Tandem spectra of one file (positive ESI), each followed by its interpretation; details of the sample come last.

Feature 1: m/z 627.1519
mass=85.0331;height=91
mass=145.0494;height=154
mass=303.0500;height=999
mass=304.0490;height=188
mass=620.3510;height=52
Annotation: Tentatively q-Gal-glu, O=c1c(OC2OC(CO)C(O)C(O)C2O)c(-c2ccc(O)c(O)c2)oc2cc(OC3OC(CO)C(O)C(O)C3O)cc(O)c12 or a related isomer (C27H30O17, [M+H]+). (p = 0.51). RT = 4.8 min.
Chance of each structure for C27H30O17 [M+H]+: q-Gal-glu, O=c1c(OC2OC(CO)C(O)C(O)C2O)c(-c2ccc(O)c(O)c2)oc2cc(OC3OC(CO)C(O)C(O)C3O)cc(O)c12, p=0.26; Quercetin 3-O-sophoroside, O=c1c(OC2OC(CO)C(O)C(O)C2OC2OC(CO)C(O)C(O)C2O)c(-c2ccc(O)c(O)c2)oc2cc(O)cc(O)c12, p=0.04; Quercetin-3,4'-O-di-beta-glucoside, O=c1c(OC2OC(CO)C(O)C(O)C2O)c(-c2ccc(OC3OC(CO)C(O)C(O)C3O)c(O)c2)oc2cc(O)cc(O)c12, p=0.03; O=c1c(OC2OC(CO)C(OC3OC(CO)C(O)C(O)C3O)C(O)C2O)c(-c2ccc(O)c(O)c2)oc2cc(O)cc(O)c12, p=0.03; none of these, p=0.64
Assigned peaks: 145.0494 C6H9O4+; 303.0500 C15H11O7+

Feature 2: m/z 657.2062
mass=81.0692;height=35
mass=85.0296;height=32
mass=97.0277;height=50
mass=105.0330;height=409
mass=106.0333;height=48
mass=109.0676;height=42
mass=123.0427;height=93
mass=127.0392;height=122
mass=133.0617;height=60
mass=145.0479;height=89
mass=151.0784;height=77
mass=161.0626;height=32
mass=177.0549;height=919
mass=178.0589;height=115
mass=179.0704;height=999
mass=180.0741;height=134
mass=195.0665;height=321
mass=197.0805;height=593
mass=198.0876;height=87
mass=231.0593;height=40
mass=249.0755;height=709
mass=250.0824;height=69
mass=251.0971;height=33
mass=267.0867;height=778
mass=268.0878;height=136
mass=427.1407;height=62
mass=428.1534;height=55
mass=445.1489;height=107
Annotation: Ion C29H37O17+, likely [M+H]+ of C29H36O17; structure open. Likely class: Prenol lipids. (p = 0.74). RT = 10.6 min.
Assigned peaks: 97.0277 C5H5O2+; 105.0330 C7H5O+; 123.0427 C7H7O2+; 127.0392 C6H7O3+; 145.0479 C6H9O4+; 177.0549 C10H9O3+; 179.0704 C10H11O3+; 195.0665 C10H11O4+; 197.0805 C10H13O4+; 249.0755 C13H13O5+; 267.0867 C13H15O6+; 445.1489 C23H25O9+

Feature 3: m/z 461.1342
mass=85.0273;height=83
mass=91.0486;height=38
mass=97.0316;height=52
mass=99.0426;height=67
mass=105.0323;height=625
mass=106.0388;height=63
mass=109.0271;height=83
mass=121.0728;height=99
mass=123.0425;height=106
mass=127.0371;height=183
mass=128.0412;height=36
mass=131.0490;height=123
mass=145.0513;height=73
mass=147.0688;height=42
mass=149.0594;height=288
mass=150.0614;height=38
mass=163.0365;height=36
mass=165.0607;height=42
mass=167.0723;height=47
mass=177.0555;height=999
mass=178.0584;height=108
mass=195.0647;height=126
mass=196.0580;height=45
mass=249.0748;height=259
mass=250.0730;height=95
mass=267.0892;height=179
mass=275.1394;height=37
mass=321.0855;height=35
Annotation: Ion C19H25O13+, likely [M+H]+ of C19H24O13; structure open. (p = 0.72). RT = 6.4 min.
Assigned peaks: 85.0273 C4H5O2+; 99.0426 C5H7O2+; 105.0323 C7H5O+; 109.0271 C6H5O2+; 123.0425 C7H7O2+; 127.0371 C6H7O3+; 131.0490 C9H7O+; 145.0513 C6H9O4+; 149.0594 C9H9O2+; 177.0555 C10H9O3+; 195.0647 C10H11O4+; 249.0748 C13H13O5+; 267.0892 C13H15O6+ (C6H10O7 lost)

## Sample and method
Organism: Eremophila aureivisca
Mass spectrometer: micrOTOF-Q II
Phylogenetic clade: h
Setting: eremean
Material: leaf extract
Dataset: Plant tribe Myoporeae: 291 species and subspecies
